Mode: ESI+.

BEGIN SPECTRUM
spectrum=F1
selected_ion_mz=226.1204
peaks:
98.985:9
105.076:5
124.999:26
126.003:8
131.974:7
143.002:5
155.969:5
184.074:100 "C5H15NO4P+ loss of C3H6"
185.077:14
204.939:6
END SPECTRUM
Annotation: Tentative composition C8H21NO4P+. The call may need more than this one scan. Observed at 0.3 min.

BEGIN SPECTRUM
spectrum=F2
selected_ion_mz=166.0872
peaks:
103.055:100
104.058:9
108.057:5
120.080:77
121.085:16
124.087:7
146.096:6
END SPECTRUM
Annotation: No formula scored well. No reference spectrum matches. Observed at 0.4 min.

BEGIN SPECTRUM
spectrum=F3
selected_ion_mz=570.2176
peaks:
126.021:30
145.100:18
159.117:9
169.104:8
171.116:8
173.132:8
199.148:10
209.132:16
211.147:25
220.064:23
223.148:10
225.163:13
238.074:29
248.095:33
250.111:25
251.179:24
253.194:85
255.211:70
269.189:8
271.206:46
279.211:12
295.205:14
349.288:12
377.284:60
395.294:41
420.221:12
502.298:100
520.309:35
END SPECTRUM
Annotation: Small ions: 173.132 C13H17+, 159.117 C12H15+. No formula scored well. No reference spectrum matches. Observed at 4.3 min.

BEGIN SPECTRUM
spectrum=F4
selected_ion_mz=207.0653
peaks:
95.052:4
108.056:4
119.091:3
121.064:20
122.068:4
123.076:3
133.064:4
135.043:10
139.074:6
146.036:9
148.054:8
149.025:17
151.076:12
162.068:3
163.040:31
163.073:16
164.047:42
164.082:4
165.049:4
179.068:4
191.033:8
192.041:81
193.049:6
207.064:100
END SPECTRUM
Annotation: Mass differences fit C3H2O3 to 121.064. No formula scored well. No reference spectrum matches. Observed at 4.4 min.

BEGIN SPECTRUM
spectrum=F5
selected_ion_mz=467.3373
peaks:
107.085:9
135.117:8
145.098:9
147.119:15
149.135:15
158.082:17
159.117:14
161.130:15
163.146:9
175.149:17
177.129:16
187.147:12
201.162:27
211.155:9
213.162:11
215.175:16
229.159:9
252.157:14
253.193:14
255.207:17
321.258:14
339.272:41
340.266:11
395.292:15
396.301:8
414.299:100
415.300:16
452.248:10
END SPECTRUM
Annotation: Ion formula C27H47O6+; adduct and structure open. A better scan would help confirm this. Observed at 5.0 min.

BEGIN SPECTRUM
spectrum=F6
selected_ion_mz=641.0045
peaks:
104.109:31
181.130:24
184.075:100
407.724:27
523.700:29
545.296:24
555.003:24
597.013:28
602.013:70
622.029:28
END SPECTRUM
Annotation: Mass differences fit CO2 to 597.013, C3H2O3 to 555.003. No formula scored well. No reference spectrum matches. Observed at 5.9 min.

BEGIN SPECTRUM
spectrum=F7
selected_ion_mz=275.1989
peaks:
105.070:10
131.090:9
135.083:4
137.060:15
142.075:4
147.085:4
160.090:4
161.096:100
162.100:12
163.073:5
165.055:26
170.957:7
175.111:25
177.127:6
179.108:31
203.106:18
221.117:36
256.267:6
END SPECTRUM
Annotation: Small ions: 137.060 C8H9O2+, 105.070 C8H9+. No formula scored well. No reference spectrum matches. Observed at 6.0 min.

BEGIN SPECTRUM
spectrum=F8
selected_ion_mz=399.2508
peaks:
98.985:35 "H4O4P+"
101.098:8
125.002:17
133.971:5
143.011:34 "C2H8O5P+"
151.982:12
199.074:100 "C6H16O5P+"
299.163:18
END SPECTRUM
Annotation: Likely Tri(butoxyethyl)phosphate, CCCCOCCOP(=O)(OCCOCCCC)OCCOCCCC (C18H39O7P, [M+H]+). Observed at 6.1 min.
Structure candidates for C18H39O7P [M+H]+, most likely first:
  Tri(butoxyethyl)phosphate, CCCCOCCOP(=O)(OCCOCCCC)OCCOCCCC, p=0.87
  not listed, p=0.13

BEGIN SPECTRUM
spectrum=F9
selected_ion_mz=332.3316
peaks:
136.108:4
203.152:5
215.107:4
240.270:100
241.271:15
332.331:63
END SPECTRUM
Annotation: Tentative composition C23H42N+. A better scan would help confirm this. Observed at 6.2 min.

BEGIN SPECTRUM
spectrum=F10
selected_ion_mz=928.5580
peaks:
395.260:8 "C21H40NaO3S+"
413.264:6
462.268:17
463.288:5
464.288:6 "C28H41NaO4+•"
465.280:9
484.256:22 "C21H42NO9S+"
502.264:36 "C24H40NO10+"
503.275:9
520.277:41 "C21H46NO11S+"
521.276:21
538.288:10 "C30H43NaO7+•"
539.276:5
749.509:8
767.525:12
786.528:7
803.538:17 "C46H77NO8S+•"
804.544:11 "C46H78NO8S+"
856.518:8
874.527:23
875.520:12
892.534:26
893.529:16
910.548:39 "C50H81NNaO10S+ loss of H2O"
911.549:16
912.570:9
913.559:6
928.558:100 "precursor"
END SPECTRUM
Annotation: Tentatively CC(CCC(=O)OC1CCC2(C)C(C1)CC(O)C1C2CC(O)C2(C)C(C(C)CCC(=O)NCCS(=O)(=O)O)CCC12)C1CCC2C3C(O)CC4CC(O)CCC4(C)C3CC(O)C12C (C50H83NO11S, [M+Na]+). Another ion of the same compound would help confirm this. Observed at 6.2 min.

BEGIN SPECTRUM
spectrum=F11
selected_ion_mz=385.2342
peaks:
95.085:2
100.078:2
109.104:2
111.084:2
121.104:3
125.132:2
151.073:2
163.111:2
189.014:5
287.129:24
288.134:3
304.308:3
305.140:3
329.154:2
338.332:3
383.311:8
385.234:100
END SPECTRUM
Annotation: Tentative composition C22H34NaO4+. Observed at 7.7 min.

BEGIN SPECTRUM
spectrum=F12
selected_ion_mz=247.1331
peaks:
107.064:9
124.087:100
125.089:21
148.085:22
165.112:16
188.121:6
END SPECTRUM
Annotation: Small ions: 124.087 C6H10N3+. No formula scored well. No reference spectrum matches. Observed at 7.7 min.

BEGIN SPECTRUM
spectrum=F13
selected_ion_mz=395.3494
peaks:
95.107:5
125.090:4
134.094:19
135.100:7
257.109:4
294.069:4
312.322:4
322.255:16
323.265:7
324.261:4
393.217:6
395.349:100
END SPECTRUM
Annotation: Tentative composition C28H44N+. The selected precursor is its M+1 isotope peak. Observed at 8.7 min.

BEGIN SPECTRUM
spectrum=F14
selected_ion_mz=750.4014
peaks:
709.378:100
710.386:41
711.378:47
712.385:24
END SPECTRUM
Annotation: Formula candidates: C37H61NNaO13+ (80% of fragment height). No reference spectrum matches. Observed at 10.5 min.

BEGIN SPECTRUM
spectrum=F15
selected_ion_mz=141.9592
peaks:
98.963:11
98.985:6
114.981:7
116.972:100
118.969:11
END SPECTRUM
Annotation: Likely inorganic or metal-containing ion. Observed at 12.4 min.

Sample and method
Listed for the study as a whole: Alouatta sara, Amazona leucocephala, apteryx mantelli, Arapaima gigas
Mass spectrometer: maXis
Sample: method: positive ESI, C18, maXis qTOF
Data set: BileAcid - AnimalExtracts 88 positive
